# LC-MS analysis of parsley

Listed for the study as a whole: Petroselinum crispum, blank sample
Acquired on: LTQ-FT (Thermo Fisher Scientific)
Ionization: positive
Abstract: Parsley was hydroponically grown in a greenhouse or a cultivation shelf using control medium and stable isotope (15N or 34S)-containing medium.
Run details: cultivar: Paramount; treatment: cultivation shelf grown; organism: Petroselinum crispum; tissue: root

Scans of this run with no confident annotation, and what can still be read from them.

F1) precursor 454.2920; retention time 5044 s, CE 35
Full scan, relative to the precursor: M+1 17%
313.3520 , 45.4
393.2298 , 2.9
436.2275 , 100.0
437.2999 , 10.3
Best ion formula, uncertain: C21H45NO7P+. A better scan would help confirm this. Some main peaks are unassigned, so the spectrum may be mixed.

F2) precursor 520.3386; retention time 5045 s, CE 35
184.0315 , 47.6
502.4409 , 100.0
Best ion formula, uncertain: C26H51NO7P+. A better scan would help confirm this. Some main peaks are unassigned, so the spectrum may be mixed. The spectrum may be mixed.

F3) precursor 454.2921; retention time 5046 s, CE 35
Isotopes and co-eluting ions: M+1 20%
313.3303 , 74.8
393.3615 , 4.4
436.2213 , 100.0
Best ion formula, uncertain: C21H45NO7P+. Some main peaks are unassigned, so the spectrum may be mixed.

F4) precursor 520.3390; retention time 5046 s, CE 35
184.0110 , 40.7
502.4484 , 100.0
Best ion formula, uncertain: C26H51NO7P+. A better scan would help confirm this. Some main peaks are unassigned, so the spectrum may be mixed. The spectrum may be mixed.

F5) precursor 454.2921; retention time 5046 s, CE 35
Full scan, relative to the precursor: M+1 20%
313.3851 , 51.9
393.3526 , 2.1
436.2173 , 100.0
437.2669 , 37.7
Best ion formula, uncertain: C21H45NO7P+. A better scan would help confirm this. Some main peaks are unassigned, so the spectrum may be mixed.

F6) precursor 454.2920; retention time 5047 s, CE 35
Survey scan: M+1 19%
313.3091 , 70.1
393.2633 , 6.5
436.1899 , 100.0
Best ion formula, uncertain: C21H45NO7P+. A better scan would help confirm this. Some main peaks are unassigned, so the spectrum may be mixed.

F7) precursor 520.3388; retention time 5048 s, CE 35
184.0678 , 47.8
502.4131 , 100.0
Best ion formula, uncertain: C26H51NO7P+. Some main peaks are unassigned, so the spectrum may be mixed. The spectrum may be mixed.

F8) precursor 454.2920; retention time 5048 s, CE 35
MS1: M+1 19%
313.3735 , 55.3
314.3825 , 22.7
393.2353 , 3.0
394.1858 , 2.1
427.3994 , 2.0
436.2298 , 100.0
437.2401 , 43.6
Best ion formula, uncertain: C21H45NO7P+. Some main peaks are unassigned, so the spectrum may be mixed.

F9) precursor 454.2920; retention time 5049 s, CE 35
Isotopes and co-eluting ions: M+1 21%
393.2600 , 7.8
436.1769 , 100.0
Best ion formula, uncertain: C21H45NO7P+. A better scan would help confirm this. Some main peaks are unassigned, so the spectrum may be mixed.

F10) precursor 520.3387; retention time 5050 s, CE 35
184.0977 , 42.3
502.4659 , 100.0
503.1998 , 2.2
Best ion formula, uncertain: C26H51NO7P+. Some main peaks are unassigned, so the spectrum may be mixed. The spectrum may be mixed.

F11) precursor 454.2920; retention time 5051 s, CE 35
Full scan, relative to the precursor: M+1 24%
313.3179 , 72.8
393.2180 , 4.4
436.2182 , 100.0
Best ion formula, uncertain: C21H45NO7P+. A better scan would help confirm this. Some main peaks are unassigned, so the spectrum may be mixed.

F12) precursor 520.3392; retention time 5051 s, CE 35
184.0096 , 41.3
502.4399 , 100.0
Best ion formula, uncertain: C26H51NO7P+. A better scan would help confirm this. Some main peaks are unassigned, so the spectrum may be mixed. The spectrum may be mixed.

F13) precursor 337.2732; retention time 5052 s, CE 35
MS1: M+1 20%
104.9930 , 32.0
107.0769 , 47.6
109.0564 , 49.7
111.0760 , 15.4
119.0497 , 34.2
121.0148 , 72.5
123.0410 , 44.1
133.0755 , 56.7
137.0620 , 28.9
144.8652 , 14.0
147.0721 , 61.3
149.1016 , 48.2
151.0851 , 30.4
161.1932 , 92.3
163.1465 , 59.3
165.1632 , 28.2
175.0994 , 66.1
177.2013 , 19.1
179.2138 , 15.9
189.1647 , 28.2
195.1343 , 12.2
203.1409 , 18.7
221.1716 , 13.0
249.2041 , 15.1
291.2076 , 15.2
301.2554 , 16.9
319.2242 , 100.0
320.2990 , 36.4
Best ion formula, uncertain: C21H37O3+. Some main peaks are unassigned, so the spectrum may be mixed.

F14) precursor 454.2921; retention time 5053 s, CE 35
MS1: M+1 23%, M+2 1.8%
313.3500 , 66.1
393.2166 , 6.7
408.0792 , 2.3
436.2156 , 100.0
Best ion formula, uncertain: C21H45NO7P+. A better scan would help confirm this. Some main peaks are unassigned, so the spectrum may be mixed.

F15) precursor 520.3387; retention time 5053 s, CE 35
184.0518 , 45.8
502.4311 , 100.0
Best ion formula, uncertain: C26H51NO7P+. Some main peaks are unassigned, so the spectrum may be mixed. The spectrum may be mixed.

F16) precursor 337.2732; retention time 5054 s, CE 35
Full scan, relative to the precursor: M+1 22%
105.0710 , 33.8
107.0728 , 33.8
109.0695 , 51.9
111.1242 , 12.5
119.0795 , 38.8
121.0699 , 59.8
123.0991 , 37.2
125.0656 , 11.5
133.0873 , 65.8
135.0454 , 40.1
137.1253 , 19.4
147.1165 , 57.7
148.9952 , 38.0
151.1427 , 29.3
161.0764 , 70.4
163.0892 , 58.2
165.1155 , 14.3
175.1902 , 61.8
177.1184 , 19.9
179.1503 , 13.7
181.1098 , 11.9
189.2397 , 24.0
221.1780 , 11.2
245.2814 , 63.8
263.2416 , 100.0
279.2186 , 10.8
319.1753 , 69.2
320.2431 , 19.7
Best ion formula, uncertain: C21H37O3+. Some main peaks are unassigned, so the spectrum may be mixed.

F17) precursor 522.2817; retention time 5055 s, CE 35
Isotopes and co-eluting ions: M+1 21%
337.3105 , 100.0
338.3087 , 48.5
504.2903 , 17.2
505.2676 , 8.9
Candidate ion formulas, none certain: C24H45NO9P+ (62% of fragment height). If right, neutral C24H44NO9P, [M+H]+.

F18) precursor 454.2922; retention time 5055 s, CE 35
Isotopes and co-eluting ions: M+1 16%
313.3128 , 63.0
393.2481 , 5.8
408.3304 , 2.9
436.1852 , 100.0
Best ion formula, uncertain: C21H45NO7P+. Some main peaks are unassigned, so the spectrum may be mixed.

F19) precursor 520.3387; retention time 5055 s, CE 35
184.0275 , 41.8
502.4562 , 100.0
Best ion formula, uncertain: C26H51NO7P+. A better scan would help confirm this. Some main peaks are unassigned, so the spectrum may be mixed. The spectrum may be mixed.
